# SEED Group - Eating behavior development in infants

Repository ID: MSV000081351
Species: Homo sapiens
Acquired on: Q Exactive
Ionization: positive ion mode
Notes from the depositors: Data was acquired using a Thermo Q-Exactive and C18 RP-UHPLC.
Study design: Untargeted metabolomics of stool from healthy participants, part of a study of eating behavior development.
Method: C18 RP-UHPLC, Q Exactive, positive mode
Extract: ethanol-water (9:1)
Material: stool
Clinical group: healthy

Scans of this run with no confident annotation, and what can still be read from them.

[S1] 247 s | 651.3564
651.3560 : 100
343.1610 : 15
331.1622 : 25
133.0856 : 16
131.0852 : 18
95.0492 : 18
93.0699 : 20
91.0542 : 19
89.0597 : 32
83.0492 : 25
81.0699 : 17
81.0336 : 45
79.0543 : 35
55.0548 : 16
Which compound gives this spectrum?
Fragments with one fitting formula: 93.0699 C7H9+, 89.0597 C4H9O2+, 83.0492 C5H7O+, 81.0336 C5H5O+, 79.0543 C6H7+. Commonly read as 89.0597 (polyethylene glycol unit), though other structures fit.

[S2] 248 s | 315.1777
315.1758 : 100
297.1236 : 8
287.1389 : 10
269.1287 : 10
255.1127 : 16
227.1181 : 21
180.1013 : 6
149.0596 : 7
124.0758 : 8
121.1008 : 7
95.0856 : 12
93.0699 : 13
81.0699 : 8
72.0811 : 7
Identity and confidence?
Reads as calcium adduct ion (CaC14H31N2OS+).

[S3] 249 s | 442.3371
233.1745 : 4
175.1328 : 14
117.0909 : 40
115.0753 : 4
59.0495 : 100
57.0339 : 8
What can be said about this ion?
Assigned ions: 117.0909 C6H13O2+, 59.0495 C3H7O+. [M+NH4]+ of C21H44O8, probably PPG (7), CC(O)COC(C)COC(C)COC(C)COC(C)COC(C)COC(C)CO. Likely class: Organooxygen compounds.
Possible structures for C21H44O8 [M+NH4]+ (probability): 86% PPG (7), CC(O)COC(C)COC(C)COC(C)COC(C)COC(C)COC(C)CO | 3% CC(O)COCC(C)OCC(C)OCC(C)OCC(C)OCC(C)OCC(C)O | 11% other

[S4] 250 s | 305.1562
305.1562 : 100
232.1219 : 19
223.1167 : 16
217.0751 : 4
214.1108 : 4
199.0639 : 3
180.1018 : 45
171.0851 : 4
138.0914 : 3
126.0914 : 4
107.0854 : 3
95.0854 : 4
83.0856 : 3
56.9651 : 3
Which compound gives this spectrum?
Ion formula C12H26NaO7+; adduct and structure open. This ion alone may not settle the call.

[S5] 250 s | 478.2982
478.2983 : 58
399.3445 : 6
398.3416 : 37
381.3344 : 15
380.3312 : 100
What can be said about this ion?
Ion formula C21H45NNaO9+; adduct and structure open. This ion alone may not settle the call. Much of the strong signal is not assigned to this ion.

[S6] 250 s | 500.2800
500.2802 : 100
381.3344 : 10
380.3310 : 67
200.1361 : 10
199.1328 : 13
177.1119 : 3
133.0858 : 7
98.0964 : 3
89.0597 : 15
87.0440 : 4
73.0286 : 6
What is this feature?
Best ion formula, uncertain: C27H43NNaO4S+. This ion alone may not settle the call.

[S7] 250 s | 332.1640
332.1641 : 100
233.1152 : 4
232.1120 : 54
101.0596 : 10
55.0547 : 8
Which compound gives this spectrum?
Ion C22H22NO2+, likely [M]+ of C22H22NO2; structure open.
Possible structures for C22H22NO2 [M]+ (probability): 48% 5-(3,5-diphenylpyridin-1-ium-1-yl)pentanoic acid, O=C(O)CCCC[n+]1cc(-c2ccccc2)cc(-c2ccccc2)c1 | 6% O=C(O)CCCC[n+]1ccc(C=Cc2cccc3ccccc23)cc1 (in silico) | 46% other

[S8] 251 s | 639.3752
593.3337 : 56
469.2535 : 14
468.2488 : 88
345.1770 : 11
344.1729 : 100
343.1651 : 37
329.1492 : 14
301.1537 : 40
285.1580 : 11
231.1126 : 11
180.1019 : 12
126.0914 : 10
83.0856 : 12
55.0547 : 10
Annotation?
Neutral losses: C2H6O to 593.3337. Fragment formulas: 593.3337 C33H45N4O6+, 468.2488 C26H34N3O5+. Best ion formula, uncertain: C35H51N4O7+. Likely class: Tetrapyrroles and derivatives.

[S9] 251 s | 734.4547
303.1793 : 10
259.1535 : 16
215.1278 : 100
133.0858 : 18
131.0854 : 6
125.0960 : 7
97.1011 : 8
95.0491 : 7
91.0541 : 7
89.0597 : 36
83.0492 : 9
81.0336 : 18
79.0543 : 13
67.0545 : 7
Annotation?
Ion C33H68NO16+, likely [M+NH4]+ of C33H64O16; structure open. This scan alone may not settle the call.

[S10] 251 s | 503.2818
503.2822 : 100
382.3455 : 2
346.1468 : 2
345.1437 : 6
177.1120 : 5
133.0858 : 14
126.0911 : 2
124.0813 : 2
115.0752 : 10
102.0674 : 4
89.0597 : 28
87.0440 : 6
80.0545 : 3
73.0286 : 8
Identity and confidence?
Best ion formula, uncertain: C23H44NaO10+. This ion alone may not settle the call.

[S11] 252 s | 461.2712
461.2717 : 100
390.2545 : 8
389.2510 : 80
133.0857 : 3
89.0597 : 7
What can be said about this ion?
Ion C21H42NaO9+, likely [M+Na]+ of C21H42O9; structure open. This scan alone may not settle the call.
Possible structures for C21H42O9 [M+Na]+ (probability): 31% CCCCCCOCCOCCOCCOCCOCCOCCOCCC(=O)O | 14% CC(O)COC(C)COC(C)COC(C)COC(C)COC(C)COCCC(=O)O | 55% other

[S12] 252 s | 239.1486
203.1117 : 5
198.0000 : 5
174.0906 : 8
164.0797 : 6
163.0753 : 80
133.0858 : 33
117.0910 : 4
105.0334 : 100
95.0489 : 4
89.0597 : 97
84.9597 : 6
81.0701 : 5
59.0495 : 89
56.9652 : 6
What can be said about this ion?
Fragment formulas: 105.0334 C7H5O+, 89.0597 C4H9O2+, 59.0495 C3H7O+. Tentatively pentaethylene glycol, OCCOCCOCCOCCOCCO (C10H22O6, [M+H]+).
Possible structures for C10H22O6 [M+H]+ (probability): 52% pentaethylene glycol, OCCOCCOCCOCCOCCO | 48% other

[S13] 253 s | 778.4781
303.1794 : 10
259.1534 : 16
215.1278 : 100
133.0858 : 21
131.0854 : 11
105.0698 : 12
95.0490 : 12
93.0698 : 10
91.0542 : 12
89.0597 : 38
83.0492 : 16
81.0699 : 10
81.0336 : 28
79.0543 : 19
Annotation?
Ion C35H72NO17+, likely [M+NH4]+ of C35H68O17; structure open.
Possible structures for C35H68O17 [M+NH4]+ (probability): 22% O=C(O)CCCCCCCC(=O)OCCOCCOCCOCCOCCOCCOCCOCCOCCOCCOCCOCCOCCO (in silico) | 78% other

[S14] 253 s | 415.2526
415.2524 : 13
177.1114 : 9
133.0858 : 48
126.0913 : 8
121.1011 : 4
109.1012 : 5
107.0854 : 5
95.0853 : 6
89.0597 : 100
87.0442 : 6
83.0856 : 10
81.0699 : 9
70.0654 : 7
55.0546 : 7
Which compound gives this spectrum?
Ion C18H39O10+, likely [M+H]+ of C18H38O10; structure open.
Possible structures for C18H38O10 [M+H]+ (probability): 36% Nonaethylene glycol, OCCOCCOCCOCCOCCOCCOCCOCCOCCO | 64% other

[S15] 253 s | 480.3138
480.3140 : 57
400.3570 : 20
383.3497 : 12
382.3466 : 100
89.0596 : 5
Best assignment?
Neutral losses: SO3 to 400.3570. Ion C27H46NO4S+, likely [M+H]+ of C27H45NO4S; structure open. Likely class: Steroids and steroid derivatives.

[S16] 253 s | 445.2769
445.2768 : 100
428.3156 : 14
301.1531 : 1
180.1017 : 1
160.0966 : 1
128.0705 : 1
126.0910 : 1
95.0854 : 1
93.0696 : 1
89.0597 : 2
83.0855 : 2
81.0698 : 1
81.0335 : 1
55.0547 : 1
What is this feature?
Ion formula C21H42NaO8+; adduct and structure open. This ion alone may not settle the call.

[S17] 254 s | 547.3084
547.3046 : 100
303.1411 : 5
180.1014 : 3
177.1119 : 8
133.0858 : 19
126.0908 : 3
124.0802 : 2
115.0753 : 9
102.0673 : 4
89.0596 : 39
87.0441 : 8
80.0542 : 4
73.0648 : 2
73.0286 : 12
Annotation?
Fragments with one fitting formula: 89.0596 C4H9O2+, 87.0441 C4H7O2+, 73.0648 C4H9O+, 73.0286 C3H5O2+. Commonly read as 89.0596 (polyethylene glycol unit), though other structures fit.

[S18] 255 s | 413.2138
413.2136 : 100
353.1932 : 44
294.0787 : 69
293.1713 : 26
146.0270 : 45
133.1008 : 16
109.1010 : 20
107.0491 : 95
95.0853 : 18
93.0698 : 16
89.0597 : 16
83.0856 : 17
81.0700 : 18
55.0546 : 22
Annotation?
Neutral losses: C2H4O2 to 353.1932. Fragments with one fitting formula: 109.1010 C8H13+, 95.0853 C7H11+, 83.0856 C6H11+, 81.0700 C6H9+, 55.0546 C4H7+.

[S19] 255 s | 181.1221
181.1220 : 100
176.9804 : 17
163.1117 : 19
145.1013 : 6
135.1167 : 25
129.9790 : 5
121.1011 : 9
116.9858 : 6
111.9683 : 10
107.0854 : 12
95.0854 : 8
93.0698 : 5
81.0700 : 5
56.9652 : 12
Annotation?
Neutral losses: H2O to 163.1117, 2 H2O to 145.1013, CH2O2 to 135.1167, C2H4O2 to 121.1011. Fragments with one fitting formula: 135.1167 C10H15+, 121.1011 C9H13+, 107.0854 C8H11+, 95.0854 C7H11+, 81.0700 C6H9+.

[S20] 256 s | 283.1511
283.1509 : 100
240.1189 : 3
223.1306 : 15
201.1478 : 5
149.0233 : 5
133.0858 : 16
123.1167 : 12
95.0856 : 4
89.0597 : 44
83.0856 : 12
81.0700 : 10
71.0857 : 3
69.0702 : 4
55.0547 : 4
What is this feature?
Neutral losses: C2H4O2 to 223.1306. Assigned ions: 223.1306 C11H20NaO3+, 89.0597 C4H9O2+. Best ion formula, uncertain: C13H24NaO5+.

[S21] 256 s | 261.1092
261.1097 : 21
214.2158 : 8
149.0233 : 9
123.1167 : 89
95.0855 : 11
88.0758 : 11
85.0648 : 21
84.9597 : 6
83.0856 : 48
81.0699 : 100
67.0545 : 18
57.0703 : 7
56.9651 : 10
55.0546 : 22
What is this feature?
Fragments: 123.1167 C9H15+, 81.0699 C6H9+. Best ion formula, uncertain: C13H18NaO4+.

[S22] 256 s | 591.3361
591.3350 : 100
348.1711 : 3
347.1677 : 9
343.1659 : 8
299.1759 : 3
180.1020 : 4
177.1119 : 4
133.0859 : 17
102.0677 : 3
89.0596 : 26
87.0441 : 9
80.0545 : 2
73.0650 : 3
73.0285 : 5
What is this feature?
Fragments with one fitting formula: 89.0596 C4H9O2+, 87.0441 C4H7O2+, 73.0650 C4H9O+, 73.0285 C3H5O2+. Commonly read as 89.0596 (polyethylene glycol unit), though other structures fit.

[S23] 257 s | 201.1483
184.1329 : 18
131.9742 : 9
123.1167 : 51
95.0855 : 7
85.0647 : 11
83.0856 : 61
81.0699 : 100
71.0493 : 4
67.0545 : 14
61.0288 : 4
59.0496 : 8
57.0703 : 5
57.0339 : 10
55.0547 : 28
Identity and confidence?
Peaks explained: 123.1167 C9H15+, 85.0647 C5H9O+, 83.0856 C6H11+, 81.0699 C6H9+, 67.0545 C5H7+, 55.0547 C4H7+. Ion C11H21O3+, likely [M+H]+ of C11H20O3; structure open.

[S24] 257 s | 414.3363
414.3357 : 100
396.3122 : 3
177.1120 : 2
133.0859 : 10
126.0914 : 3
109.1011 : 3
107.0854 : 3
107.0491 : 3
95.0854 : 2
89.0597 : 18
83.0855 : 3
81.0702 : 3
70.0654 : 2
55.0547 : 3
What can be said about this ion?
Best ion formula, uncertain: C27H44NO2+.
Possible structures for C27H43NO2 [M+H]+ (probability): 9% CC(C)CCCC(C)C1CCC2C3CC(=O)OC(C)(CCC=CC#N)C3CCC12C | 3% CC(=CCC=CC#N)C1CCC2(C)C(C(C)CCCC(C)C)CCC2C1CC(=O)O | 88% other

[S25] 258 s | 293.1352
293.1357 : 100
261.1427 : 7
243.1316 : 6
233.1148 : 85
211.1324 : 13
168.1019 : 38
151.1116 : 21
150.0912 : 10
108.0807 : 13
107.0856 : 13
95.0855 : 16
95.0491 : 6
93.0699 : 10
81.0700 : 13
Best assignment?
Neutral losses: C2H4O2 to 233.1148. Best ion formula, uncertain: C14H22NaO5+.

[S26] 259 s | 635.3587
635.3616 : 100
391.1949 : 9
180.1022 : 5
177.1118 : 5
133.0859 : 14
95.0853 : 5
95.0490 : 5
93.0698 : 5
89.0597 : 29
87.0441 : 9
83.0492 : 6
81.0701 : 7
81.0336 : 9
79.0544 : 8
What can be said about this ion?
Fragments with one fitting formula: 89.0597 C4H9O2+, 87.0441 C4H7O2+, 81.0701 C6H9+, 81.0336 C5H5O+, 79.0544 C6H7+. Commonly read as 89.0597 (polyethylene glycol unit), though other structures fit.

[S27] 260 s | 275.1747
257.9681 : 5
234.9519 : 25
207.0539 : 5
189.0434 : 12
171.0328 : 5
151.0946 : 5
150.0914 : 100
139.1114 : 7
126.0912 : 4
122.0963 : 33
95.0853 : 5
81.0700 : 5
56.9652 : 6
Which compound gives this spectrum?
Best ion formula, uncertain: C16H23N2O2+.

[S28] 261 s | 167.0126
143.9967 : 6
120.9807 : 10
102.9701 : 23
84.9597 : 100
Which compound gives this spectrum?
Reads as calcium adduct ion (CaC5H7N2O2+).

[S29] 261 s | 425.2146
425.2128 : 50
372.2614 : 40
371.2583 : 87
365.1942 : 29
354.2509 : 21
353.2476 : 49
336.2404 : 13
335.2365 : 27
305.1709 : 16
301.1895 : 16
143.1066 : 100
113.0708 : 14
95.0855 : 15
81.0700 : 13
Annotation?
Neutral losses: C2H4O2 to 365.1942. Ion formula C20H34NaO8+; adduct and structure open. This scan alone may not settle the call. Much of the strong signal is not assigned to this ion.
